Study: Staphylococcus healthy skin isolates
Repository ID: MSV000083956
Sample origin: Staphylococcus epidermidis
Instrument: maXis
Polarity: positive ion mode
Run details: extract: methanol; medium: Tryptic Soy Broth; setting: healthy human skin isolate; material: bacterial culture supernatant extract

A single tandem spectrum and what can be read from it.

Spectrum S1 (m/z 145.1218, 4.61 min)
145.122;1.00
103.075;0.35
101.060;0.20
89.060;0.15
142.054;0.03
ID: [M+H]+ of C8H16O2; best candidate, uncertain: Methyl heptanoate, CCCCCCC(=O)OC. Confidence 0.60.
Peak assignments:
145.122 precursor
103.075 C5H11O2+ (loss of C3H6)
101.060 C5H9O2+ (loss of C3H8)
Candidates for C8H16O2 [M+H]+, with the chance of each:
0.60 Methyl heptanoate, CCCCCCC(=O)OC
0.05 octanoate, CCCCCCCC(=O)O
0.35 not listed
